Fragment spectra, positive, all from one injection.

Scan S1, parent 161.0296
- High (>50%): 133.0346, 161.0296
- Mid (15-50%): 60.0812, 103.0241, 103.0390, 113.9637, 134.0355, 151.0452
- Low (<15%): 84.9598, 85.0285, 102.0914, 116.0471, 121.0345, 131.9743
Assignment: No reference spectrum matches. No confident formula. Precursor loses CO to 133.0346. Retention 15 s.

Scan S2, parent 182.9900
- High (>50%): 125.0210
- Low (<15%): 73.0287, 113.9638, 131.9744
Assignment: Reads as inorganic or metal-containing ion. This scan alone may not settle the call. Retention 15 s.

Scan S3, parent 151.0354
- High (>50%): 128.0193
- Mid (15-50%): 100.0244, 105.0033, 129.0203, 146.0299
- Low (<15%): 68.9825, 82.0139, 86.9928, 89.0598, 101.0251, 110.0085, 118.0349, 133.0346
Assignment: Probably not a sample metabolite as such: magnesium adduct ion, MgC5H7N2O2+. Retention 15 s.

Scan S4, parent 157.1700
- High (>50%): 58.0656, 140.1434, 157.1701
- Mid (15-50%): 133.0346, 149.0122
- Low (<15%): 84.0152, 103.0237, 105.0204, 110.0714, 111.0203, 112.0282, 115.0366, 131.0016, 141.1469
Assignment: C9H21N2+; most likely C9H20N2 as [M+H]+. No structure assigned. Retention 16 s.
Peaks: m/z 157.1701 C9H21N2+ precursor; m/z 140.1434 C9H18N+; m/z 58.0656 C3H8N+

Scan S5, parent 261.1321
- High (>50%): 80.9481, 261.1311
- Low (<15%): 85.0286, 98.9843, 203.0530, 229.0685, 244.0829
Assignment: Best ion formula, uncertain: C10H22NaO6+. Another ion of the same compound would help confirm this. Retention 16 s.

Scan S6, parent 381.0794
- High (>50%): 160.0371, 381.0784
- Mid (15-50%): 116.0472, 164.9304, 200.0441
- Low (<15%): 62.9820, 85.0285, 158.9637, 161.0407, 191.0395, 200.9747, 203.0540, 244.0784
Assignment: Best ion formula, uncertain: C15H18NaO10+. This scan alone may not settle the call. Retention 16 s.
Peaks: m/z 381.0784 C15H18NaO10+ precursor; m/z 200.0441 C10H9NaO3+•; m/z 85.0285 C4H5O2+

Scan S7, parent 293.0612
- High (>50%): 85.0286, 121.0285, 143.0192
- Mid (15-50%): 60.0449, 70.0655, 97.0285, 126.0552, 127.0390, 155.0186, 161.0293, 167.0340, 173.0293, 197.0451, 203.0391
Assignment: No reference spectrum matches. Tentative formulas, best first: C9H13N2O9+, score 0.37. By mass alone: 85.0286 C4H5O2+, 70.0655 C4H8N+, 60.0449 C2H6NO+. Often a marker: 70.0655 (proline immonium); isomers are possible. Retention 17 s.

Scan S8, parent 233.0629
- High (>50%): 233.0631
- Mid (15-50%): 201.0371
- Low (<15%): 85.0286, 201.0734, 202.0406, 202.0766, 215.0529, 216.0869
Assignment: C7H14NaO7+; most likely C7H14O7 as [M+Na]+. No structure assigned. This scan alone may not settle the call. Retention 17 s.
Peaks: m/z 233.0631 C7H14NaO7+ precursor; m/z 215.0529 C7H12NaO6+; m/z 201.0371 C6H10NaO6+; m/z 85.0286 C4H5O2+

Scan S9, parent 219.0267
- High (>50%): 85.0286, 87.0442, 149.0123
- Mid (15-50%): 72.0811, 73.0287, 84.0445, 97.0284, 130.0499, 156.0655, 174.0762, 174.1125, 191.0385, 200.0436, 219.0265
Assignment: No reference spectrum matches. No confident formula. By mass alone: 130.0499 C5H8NO3+, 85.0286 C4H5O2+, 84.0445 C4H6NO+, 73.0287 C3H5O2+. Often a marker: 84.0445 (glutamate or glutamine fragment); isomers are possible. Retention 17 s.

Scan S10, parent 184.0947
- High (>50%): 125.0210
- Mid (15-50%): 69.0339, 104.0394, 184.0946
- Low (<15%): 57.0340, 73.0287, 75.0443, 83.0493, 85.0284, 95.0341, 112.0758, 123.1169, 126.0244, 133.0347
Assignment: Likely Carnitine, C[N+](C)(C)CC(O)CC(=O)O (C7H15NO3, [M+Na]+). Retention 17 s.
Peaks: m/z 184.0946 C7H15NNaO3+ precursor; m/z 125.0210 C4H6NaO3+; m/z 112.0758 C6H10NO+; m/z 85.0284 C4H5O2+ acylcarnitine marker; m/z 83.0493 C5H7O+; m/z 75.0443 C3H7O2+; m/z 73.0287 C3H5O2+; m/z 69.0339 C4H5O+; m/z 57.0340 C3H5O+
Structure candidates, most likely first: Carnitine, C[N+](C)(C)CC(O)CC(=O)O as [M+Na]+ 76%; C[N+](C)(C)C(CO)CC(=O)[O-] as [M+Na]+ (in silico) 3%; other 21%

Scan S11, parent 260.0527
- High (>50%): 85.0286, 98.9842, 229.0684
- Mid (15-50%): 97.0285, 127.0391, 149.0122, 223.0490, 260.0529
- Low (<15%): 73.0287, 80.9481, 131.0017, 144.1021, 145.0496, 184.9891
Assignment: Best ion formula, uncertain: C6H15NO8P+. Retention 18 s.
Peaks: m/z 260.0529 C6H15NO8P+ precursor; m/z 127.0391 C6H7O3+; m/z 98.9842 H4O4P+; m/z 97.0285 C5H5O2+; m/z 85.0286 C4H5O2+; m/z 73.0287 C3H5O2+

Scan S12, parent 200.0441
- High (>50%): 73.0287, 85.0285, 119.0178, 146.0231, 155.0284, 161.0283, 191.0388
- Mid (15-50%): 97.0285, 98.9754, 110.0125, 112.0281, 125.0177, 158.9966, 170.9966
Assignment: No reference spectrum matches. No confident formula. Retention 19 s.

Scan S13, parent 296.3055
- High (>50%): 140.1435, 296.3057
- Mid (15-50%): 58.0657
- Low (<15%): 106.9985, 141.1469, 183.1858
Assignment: Best ion formula, uncertain: C18H38N3+. Retention 20 s.
Peaks: m/z 296.3057 C18H38N3+ precursor; m/z 183.1858 C11H23N2+; m/z 140.1435 C9H18N+; m/z 58.0657 C3H8N+

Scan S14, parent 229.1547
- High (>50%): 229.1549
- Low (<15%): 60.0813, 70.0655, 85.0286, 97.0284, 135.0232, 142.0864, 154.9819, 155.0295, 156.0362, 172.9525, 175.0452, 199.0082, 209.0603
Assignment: Best ion formula, uncertain: C11H21N2O3+. Retention 20 s.
Peaks: m/z 229.1549 C11H21N2O3+ precursor; m/z 142.0864 C7H12NO2+; m/z 97.0284 C5H5O2+; m/z 85.0286 C4H5O2+; m/z 70.0655 C4H8N+; m/z 60.0813 C3H10N+

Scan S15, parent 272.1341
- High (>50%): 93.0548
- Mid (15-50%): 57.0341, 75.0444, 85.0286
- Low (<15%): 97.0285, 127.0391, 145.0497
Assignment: [M+NH4]+ of C9H18O8; a weak lead is 2-(alpha-galactosyl)glycerol, OCC(CO)OC1OC(CO)C(O)C(O)C1O or something close to it. Class: Glycerolipids. Retention 20 s.
Peaks: m/z 145.0497 C6H9O4+; m/z 127.0391 C6H7O3+; m/z 97.0285 C5H5O2+; m/z 93.0548 C3H9O3+; m/z 85.0286 C4H5O2+; m/z 75.0444 C3H7O2+; m/z 57.0341 C3H5O+
Structure candidates for C9H18O8 [M+NH4]+, most likely first: 2-(alpha-galactosyl)glycerol, OCC(CO)OC1OC(CO)C(O)C(O)C1O 58%; OCC(O)COC1OC(CO)C(O)C(O)C1O 19%; other 23%

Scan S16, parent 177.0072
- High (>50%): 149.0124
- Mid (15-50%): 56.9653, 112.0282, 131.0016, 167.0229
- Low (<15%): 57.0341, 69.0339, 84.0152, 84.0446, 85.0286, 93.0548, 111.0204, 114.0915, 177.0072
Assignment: Reads as metal adduct ion. Retention 21 s.

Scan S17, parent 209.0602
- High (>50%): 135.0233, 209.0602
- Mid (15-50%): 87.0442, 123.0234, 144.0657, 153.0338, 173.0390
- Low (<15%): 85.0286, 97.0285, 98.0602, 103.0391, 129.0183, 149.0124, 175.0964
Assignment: Probably not a sample metabolite as such: calcium adduct ion, CaC8H13N2O2+. Retention 21 s.

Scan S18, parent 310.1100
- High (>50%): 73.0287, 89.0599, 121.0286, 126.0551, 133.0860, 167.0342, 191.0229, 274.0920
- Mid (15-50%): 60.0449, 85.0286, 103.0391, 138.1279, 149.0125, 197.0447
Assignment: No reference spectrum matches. No confident formula. By mass alone: 138.1279 C9H16N+, 103.0391 C4H7O3+, 89.0599 C4H9O2+, 85.0286 C4H5O2+, 73.0287 C3H5O2+, 60.0449 C2H6NO+. Often a marker: 89.0599 (polyethylene glycol unit); isomers are possible. Retention 21 s.

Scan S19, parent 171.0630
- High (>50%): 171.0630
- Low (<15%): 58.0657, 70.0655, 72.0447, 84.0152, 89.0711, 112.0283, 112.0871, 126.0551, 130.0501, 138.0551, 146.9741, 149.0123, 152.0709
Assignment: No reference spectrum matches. No confident formula. By mass alone: 130.0501 C5H8NO3+, 89.0711 C3H9N2O+. Retention 22 s.

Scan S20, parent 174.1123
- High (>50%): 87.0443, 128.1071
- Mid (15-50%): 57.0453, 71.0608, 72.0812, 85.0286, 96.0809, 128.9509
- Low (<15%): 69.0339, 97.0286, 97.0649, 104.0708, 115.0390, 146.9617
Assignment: C8H16NO3+; most likely C8H15NO3 as [M+H]+. No structure assigned. Retention 22 s.
Peaks: m/z 128.1071 C7H14NO+; m/z 115.0390 C5H7O3+; m/z 104.0708 C4H10NO2+; m/z 97.0649 C6H9O+; m/z 97.0286 C5H5O2+; m/z 96.0809 C6H10N+; m/z 87.0443 C4H7O2+; m/z 85.0286 C4H5O2+; m/z 72.0812 C4H10N+; m/z 69.0339 C4H5O+

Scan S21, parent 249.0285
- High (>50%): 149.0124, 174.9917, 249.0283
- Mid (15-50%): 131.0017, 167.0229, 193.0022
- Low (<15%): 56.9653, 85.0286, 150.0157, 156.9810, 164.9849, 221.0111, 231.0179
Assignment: Reads as metal adduct ion. Retention 24 s.

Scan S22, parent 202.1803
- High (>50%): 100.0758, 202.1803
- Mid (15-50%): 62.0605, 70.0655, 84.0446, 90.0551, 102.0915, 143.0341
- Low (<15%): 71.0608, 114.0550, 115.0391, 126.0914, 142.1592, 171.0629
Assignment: [M+H]+ of C11H23NO2; a weak lead is 4-Hydroxy-1-(2-hydroxyethyl)-2,2,6,6-tetramethylpiperidine, CC1(C)CC(O)CC(C)(C)N1CCO or something close to it. Retention 24 s.
Peaks: m/z 202.1803 C11H24NO2+ precursor; m/z 142.1592 C9H20N+; m/z 102.0915 C5H12NO+; m/z 100.0758 C5H10NO+; m/z 90.0551 C3H8NO2+; m/z 84.0446 C4H6NO+; m/z 70.0655 C4H8N+; m/z 62.0605 C2H8NO+
Structure candidates for C11H23NO2 [M+H]+, most likely first: 4-Hydroxy-1-(2-hydroxyethyl)-2,2,6,6-tetramethylpiperidine, CC1(C)CC(O)CC(C)(C)N1CCO 26%; other 74%

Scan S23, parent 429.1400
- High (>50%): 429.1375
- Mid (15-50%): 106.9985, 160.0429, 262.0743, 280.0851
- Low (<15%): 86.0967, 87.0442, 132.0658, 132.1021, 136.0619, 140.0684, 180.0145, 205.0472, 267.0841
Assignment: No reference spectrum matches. No confident formula. By mass alone: 132.0658 C5H10NO3+, 87.0442 C4H7O2+, 86.0967 C5H12N+. Often a marker: 86.0967 (leucine or isoleucine immonium); isomers are possible. Retention 24 s.

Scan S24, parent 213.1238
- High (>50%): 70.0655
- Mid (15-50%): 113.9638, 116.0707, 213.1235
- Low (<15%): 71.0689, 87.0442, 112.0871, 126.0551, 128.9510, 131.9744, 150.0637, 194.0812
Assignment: C10H17N2O3+; most likely C10H16N2O3 as [M+H]+. No structure assigned. Class: Carboxylic acids and derivatives. Retention 24 s.
Peaks: m/z 213.1235 C10H17N2O3+ precursor; m/z 126.0551 C6H8NO2+; m/z 116.0707 C5H10NO2+; m/z 87.0442 C4H7O2+; m/z 70.0655 C4H8N+
Structure candidates for C10H16N2O3 [M+H]+, most likely first: Pro-Pro, O=C(O)C1CCCN1C(=O)C1CCCN1 21%; other 79%

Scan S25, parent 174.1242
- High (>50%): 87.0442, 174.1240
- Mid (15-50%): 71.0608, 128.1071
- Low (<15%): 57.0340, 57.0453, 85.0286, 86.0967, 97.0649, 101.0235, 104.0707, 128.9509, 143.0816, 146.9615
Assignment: C7H16N3O2+; most likely C7H15N3O2 as [M+H]+. No structure assigned. This scan alone may not settle the call. Retention 25 s.
Peaks: m/z 174.1240 C7H16N3O2+ precursor; m/z 143.0816 C6H11N2O2+; m/z 104.0707 C4H10NO2+; m/z 97.0649 C6H9O+; m/z 87.0442 C4H7O2+; m/z 86.0967 C5H12N+; m/z 85.0286 C4H5O2+; m/z 71.0608 C3H7N2+; m/z 57.0453 C2H5N2+; m/z 57.0340 C3H5O+
Structure candidates for C7H15N3O2 [M+H]+, most likely first: CN=C(NC)NCCCC(=O)O (in silico) 18%; other 82%

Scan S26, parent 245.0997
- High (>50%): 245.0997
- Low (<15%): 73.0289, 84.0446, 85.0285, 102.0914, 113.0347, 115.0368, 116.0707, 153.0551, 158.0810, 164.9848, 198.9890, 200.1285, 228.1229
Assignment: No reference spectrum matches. No confident formula. By mass alone: 116.0707 C5H10NO2+, 84.0446 C4H6NO+, 73.0289 C3H5O2+. Often a marker: 84.0446 (glutamate or glutamine fragment); isomers are possible. Retention 25 s.

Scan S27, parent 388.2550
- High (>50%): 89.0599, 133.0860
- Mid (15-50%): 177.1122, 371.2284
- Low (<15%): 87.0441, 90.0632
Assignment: Likely Octaethylene glycol, OCCOCCOCCOCCOCCOCCOCCOCCO (C16H34O9, [M+NH4]+). Class: Organooxygen compounds. Retention 25 s.
Peaks: m/z 371.2284 C16H35O9+; m/z 177.1122 C8H17O4+ from *CCOCCOCCOCCO; m/z 133.0860 C6H13O3+ from *CCOCCOCCO; m/z 89.0599 C4H9O2+ from *CCOCCO; m/z 87.0441 C4H7O2+
Structure candidates for C16H34O9 [M+NH4]+, most likely first: Octaethylene glycol, OCCOCCOCCOCCOCCOCCOCCOCCO 90%; other 10%

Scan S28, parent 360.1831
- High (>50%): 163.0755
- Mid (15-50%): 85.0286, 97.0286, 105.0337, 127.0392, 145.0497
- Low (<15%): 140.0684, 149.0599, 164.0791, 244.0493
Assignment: [M+NH4]+ of C20H22O5; a weak lead is Di(propylene glycol) dibenzoate, CC(COCC(C)OC(=O)c1ccccc1)OC(=O)c1ccccc1 or something close to it. Class: Benzene and substituted derivatives. This scan alone may not settle the call. Retention 26 s.
Peaks: m/z 163.0755 C10H11O2+; m/z 149.0599 C9H9O2+; m/z 145.0497 C6H9O4+; m/z 127.0392 C6H7O3+; m/z 105.0337 C7H5O+; m/z 97.0286 C5H5O2+; m/z 85.0286 C4H5O2+
Structure candidates for C20H22O5 [M+NH4]+, most likely first: Di(propylene glycol) dibenzoate, CC(COCC(C)OC(=O)c1ccccc1)OC(=O)c1ccccc1 26%; 2-(2-benzoyloxypropoxy)propyl benzoate, CC(COC(=O)c1ccccc1)OCC(C)OC(=O)c1ccccc1 13%; 2-(1-benzoyloxypropan-2-yloxy)propyl benzoate, CC(COC(=O)c1ccccc1)OC(C)COC(=O)c1ccccc1 7%; 3-(3-benzoyloxypropoxy)propyl benzoate, O=C(OCCCOCCCOC(=O)c1ccccc1)c1ccccc1 4%; other 50%

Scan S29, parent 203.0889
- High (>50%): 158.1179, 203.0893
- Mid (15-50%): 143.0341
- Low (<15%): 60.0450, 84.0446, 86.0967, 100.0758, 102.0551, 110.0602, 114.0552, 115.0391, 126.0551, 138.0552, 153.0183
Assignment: Ion formula C7H16NaO5+; adduct and structure open. This scan alone may not settle the call. Some main peaks are unassigned, so the spectrum may be mixed. Retention 26 s.

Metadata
Sample origin: Homo sapiens
Mass spectrometer: Q Exactive
Study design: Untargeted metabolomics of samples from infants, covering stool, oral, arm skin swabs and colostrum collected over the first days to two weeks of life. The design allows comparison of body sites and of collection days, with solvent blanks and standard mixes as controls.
Run details: method: C18 reverse phase, positive ESI, Q Exactive; material: feces; extract: ethanol-water (9:1); time: day 1
Keywords: SEED, untargeted metabolomics, fecal
Accession: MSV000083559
